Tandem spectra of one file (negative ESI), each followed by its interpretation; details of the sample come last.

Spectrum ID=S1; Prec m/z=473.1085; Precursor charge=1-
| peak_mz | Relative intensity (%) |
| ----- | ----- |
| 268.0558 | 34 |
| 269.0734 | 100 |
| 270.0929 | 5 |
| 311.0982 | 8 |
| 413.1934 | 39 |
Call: Ion formula C23H21O11-; adduct and structure open. This scan alone may not settle the call. Some main peaks are unassigned, so the spectrum may be mixed. RT = 50.7 min Energy setting: 35.

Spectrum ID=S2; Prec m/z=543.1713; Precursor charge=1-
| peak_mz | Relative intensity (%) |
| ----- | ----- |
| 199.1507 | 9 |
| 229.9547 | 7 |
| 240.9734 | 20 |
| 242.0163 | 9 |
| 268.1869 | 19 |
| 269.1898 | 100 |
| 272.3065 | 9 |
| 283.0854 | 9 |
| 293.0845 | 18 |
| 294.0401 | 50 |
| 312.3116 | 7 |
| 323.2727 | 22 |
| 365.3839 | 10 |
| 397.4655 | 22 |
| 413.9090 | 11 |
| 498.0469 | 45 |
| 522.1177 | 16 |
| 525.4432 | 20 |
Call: Best ion formula, uncertain: C24H31O14-. This scan alone may not settle the call. Some main peaks are unassigned, so the spectrum may be mixed. RT = 51.8 min Energy setting: 35.

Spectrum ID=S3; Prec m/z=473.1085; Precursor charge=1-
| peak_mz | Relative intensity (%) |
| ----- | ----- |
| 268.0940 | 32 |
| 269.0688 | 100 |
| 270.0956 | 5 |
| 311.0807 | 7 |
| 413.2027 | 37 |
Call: Ion formula C23H21O11-; adduct and structure open. This scan alone may not settle the call. RT = 50.6 min Energy setting: 35.

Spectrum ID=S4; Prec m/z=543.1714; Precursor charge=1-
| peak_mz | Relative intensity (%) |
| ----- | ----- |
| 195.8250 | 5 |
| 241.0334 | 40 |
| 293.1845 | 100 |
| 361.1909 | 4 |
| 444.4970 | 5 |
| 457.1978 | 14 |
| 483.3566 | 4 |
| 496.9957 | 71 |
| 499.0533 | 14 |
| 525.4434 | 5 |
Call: Best ion formula, uncertain: C24H31O14-. This scan alone may not settle the call. Some main peaks are unassigned, so the spectrum may be mixed. RT = 51.8 min Energy setting: 35.

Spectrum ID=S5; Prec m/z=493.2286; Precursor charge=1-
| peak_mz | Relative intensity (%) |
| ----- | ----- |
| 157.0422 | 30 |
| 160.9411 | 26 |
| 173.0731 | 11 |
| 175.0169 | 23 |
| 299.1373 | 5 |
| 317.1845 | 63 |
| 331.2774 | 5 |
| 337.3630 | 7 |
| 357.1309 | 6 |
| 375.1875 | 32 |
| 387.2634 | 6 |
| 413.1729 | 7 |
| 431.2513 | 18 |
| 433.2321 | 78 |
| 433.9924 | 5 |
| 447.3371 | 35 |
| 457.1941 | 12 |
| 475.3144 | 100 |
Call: Best ion formula, uncertain: C22H37O12-. This scan alone may not settle the call. Some main peaks are unassigned, so the spectrum may be mixed. RT = 50.6 min Energy setting: 35.

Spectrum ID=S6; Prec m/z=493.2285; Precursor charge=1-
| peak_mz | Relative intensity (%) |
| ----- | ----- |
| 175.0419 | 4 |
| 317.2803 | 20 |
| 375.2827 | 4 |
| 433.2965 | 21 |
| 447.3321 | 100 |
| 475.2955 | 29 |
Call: Best ion formula, uncertain: C22H37O12-. This scan alone may not settle the call. Some main peaks are unassigned, so the spectrum may be mixed. RT = 51.6 min Energy setting: 35.

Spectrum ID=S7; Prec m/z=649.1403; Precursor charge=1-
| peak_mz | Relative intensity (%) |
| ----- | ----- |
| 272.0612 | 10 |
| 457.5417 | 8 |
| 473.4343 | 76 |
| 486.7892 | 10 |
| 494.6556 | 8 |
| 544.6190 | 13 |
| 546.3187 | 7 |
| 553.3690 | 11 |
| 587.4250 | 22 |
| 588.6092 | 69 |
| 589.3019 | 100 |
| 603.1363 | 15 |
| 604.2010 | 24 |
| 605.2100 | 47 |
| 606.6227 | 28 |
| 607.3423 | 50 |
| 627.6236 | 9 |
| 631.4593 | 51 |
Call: Best ion formula, uncertain: C29H29O17-. Some main peaks are unassigned, so the spectrum may be mixed. RT = 51.8 min Energy setting: 35.

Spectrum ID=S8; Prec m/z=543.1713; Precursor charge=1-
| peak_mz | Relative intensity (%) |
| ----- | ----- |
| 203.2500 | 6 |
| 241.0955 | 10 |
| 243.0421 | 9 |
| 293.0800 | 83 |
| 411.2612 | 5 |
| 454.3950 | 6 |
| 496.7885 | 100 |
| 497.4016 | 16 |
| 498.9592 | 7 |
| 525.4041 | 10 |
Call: Best ion formula, uncertain: C24H31O14-. This scan alone may not settle the call. Some main peaks are unassigned, so the spectrum may be mixed. RT = 51.7 min Energy setting: 35.

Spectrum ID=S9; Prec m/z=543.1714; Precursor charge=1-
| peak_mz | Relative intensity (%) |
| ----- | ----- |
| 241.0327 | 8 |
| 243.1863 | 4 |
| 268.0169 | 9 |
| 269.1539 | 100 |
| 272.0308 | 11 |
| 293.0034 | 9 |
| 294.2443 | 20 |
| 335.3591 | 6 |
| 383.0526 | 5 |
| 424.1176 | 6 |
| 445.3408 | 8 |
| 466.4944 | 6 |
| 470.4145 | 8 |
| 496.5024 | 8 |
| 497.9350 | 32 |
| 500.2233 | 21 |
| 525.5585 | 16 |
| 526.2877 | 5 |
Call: Best ion formula, uncertain: C24H31O14-. This scan alone may not settle the call. RT = 51.7 min Energy setting: 35.

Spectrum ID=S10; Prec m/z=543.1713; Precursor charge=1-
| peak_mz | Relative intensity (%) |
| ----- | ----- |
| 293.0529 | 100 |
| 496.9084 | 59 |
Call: Best ion formula, uncertain: C24H31O14-. This scan alone may not settle the call. RT = 51.8 min Energy setting: 35.

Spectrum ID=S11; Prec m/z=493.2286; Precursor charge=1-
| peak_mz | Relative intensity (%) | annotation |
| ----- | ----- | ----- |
| 160.8648 | 7 |  |
| 174.9579 | 9 |  |
| 317.2888 | 17 |  |
| 375.4024 | 4 |  |
| 431.1916 | 10 | C20H31O10- (loss of C2H6O2) |
| 433.2308 | 14 |  |
| 447.2248 | 100 | C21H35O10- (loss of CH2O2) |
| 475.2701 | 24 |  |
Call: Best ion formula, uncertain: C22H37O12-. RT = 51.6 min Energy setting: 35.

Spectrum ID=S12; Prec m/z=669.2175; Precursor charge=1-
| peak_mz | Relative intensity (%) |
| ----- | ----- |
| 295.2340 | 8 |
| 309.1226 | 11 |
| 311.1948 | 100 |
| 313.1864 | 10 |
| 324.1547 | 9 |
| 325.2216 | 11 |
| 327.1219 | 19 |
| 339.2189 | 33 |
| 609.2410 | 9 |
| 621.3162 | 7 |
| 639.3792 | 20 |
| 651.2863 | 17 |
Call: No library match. Formula candidates: C26H41N2O16S-, score 0.09. RT = 51.3 min Energy setting: 35.

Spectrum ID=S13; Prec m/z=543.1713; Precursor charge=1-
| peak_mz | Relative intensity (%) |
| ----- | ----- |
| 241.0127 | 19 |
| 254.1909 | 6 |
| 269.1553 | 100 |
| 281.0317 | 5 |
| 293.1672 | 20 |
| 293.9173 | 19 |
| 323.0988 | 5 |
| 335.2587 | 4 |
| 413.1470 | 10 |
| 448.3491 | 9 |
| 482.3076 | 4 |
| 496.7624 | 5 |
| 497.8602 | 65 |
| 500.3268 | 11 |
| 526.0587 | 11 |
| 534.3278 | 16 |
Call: Best ion formula, uncertain: C24H31O14-. This scan alone may not settle the call. Some main peaks are unassigned, so the spectrum may be mixed. RT = 51.8 min Energy setting: 35.

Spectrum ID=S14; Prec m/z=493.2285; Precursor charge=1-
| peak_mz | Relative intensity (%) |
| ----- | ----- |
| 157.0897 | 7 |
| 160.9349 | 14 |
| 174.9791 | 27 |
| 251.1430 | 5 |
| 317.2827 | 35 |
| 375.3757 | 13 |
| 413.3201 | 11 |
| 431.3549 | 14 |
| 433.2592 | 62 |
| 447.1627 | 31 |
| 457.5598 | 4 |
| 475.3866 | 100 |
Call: Best ion formula, uncertain: C22H37O12-. This scan alone may not settle the call. Some main peaks are unassigned, so the spectrum may be mixed. RT = 50.6 min Energy setting: 35.

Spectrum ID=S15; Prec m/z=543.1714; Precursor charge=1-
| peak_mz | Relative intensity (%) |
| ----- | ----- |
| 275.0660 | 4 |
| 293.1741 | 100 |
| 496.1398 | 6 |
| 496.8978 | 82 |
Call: Best ion formula, uncertain: C24H31O14-. This scan alone may not settle the call. RT = 51.7 min Energy setting: 35.

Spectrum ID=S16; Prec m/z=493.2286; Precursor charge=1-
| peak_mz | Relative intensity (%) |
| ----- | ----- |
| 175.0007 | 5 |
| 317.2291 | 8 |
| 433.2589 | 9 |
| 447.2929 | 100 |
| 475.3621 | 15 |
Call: Best ion formula, uncertain: C22H37O12-. This scan alone may not settle the call. Some main peaks are unassigned, so the spectrum may be mixed. RT = 51.7 min Energy setting: 35.

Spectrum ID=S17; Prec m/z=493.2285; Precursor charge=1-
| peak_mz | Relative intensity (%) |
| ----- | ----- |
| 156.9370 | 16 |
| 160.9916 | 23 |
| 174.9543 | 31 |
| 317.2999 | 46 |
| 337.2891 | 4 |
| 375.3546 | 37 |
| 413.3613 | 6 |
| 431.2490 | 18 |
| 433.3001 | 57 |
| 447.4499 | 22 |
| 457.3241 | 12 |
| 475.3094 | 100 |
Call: Best ion formula, uncertain: C22H37O12-. This scan alone may not settle the call. Some main peaks are unassigned, so the spectrum may be mixed. RT = 50.6 min Energy setting: 35.

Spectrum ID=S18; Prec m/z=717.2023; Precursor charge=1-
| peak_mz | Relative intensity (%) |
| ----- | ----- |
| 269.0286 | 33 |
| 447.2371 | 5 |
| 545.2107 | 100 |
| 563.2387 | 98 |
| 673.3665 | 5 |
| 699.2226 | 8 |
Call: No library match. Formula candidates: C28H38N4O16P-, score 0.10. RT = 51.8 min Energy setting: 35.

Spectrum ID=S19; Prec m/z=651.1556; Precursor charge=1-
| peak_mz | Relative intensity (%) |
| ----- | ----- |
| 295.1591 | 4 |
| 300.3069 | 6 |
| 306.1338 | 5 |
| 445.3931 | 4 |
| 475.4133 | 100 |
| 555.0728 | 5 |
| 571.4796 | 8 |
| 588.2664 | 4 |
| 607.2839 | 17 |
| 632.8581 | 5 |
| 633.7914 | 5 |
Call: Ion formula C29H31O17-; adduct and structure open. This ion alone may not settle the call. Some main peaks are unassigned, so the spectrum may be mixed. RT = 51.8 min Energy setting: 35.

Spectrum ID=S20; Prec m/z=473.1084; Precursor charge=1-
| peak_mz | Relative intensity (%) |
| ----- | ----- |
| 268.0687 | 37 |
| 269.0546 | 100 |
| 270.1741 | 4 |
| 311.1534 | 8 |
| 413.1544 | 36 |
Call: Ion formula C23H21O11-; adduct and structure open. This scan alone may not settle the call. Some main peaks are unassigned, so the spectrum may be mixed. RT = 50.6 min Energy setting: 35.

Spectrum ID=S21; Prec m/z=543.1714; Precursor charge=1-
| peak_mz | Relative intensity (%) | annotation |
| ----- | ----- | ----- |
| 181.1534 | 7 |  |
| 240.9675 | 100 | CH5O14- |
| 242.0838 | 12 |  |
| 243.0668 | 20 | C14H11O4- |
| 270.1439 | 13 |  |
| 293.1337 | 100 | C23H17- |
| 371.3307 | 7 |  |
| 374.4265 | 11 |  |
| 425.4311 | 8 |  |
| 457.2693 | 6 |  |
| 463.2808 | 8 |  |
| 496.9007 | 44 |  |
| 499.2632 | 15 |  |
| 507.1085 | 11 |  |
| 511.2231 | 10 |  |
| 512.1295 | 18 |  |
| 524.3060 | 16 |  |
| 525.4598 | 27 |  |
Call: Best ion formula, uncertain: C24H31O14-. RT = 51.6 min Energy setting: 35.

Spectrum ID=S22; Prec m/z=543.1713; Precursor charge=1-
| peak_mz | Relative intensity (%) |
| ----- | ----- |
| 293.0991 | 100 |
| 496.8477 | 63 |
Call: Best ion formula, uncertain: C24H31O14-. This scan alone may not settle the call. RT = 51.8 min Energy setting: 35.

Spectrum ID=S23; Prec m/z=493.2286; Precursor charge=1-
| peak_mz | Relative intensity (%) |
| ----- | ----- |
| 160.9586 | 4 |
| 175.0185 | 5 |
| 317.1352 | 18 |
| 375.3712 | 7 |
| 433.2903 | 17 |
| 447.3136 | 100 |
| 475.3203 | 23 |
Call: Best ion formula, uncertain: C22H37O12-. This scan alone may not settle the call. Some main peaks are unassigned, so the spectrum may be mixed. RT = 51.7 min Energy setting: 35.

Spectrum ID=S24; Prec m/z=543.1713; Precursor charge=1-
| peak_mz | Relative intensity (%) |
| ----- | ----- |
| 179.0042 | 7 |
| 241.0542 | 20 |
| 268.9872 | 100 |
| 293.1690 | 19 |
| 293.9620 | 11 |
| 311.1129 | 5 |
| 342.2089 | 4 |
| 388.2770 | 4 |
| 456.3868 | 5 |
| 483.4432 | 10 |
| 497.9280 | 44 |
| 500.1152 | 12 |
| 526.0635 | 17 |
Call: Best ion formula, uncertain: C24H31O14-. This scan alone may not settle the call. Some main peaks are unassigned, so the spectrum may be mixed. RT = 51.8 min Energy setting: 35.

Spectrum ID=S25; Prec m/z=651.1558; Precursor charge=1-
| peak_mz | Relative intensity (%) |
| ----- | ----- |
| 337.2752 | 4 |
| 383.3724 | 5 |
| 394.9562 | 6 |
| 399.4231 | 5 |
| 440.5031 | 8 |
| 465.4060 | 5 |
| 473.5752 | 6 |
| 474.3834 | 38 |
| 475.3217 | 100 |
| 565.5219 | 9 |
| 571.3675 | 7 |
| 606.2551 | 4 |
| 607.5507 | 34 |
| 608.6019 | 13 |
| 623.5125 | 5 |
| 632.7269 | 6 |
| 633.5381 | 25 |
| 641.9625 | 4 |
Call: Best ion formula, uncertain: C29H31O17-. This ion alone may not settle the call. Some main peaks are unassigned, so the spectrum may be mixed. RT = 51.8 min Energy setting: 35.

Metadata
Listed for the study as a whole: Petroselinum crispum, blank sample
Acquired on: LTQ-FT (Thermo Fisher Scientific)
Sample metadata: cultivar: Paramount; tissue: root; organism: Petroselinum crispum
Data set: LC-MS analysis of parsley
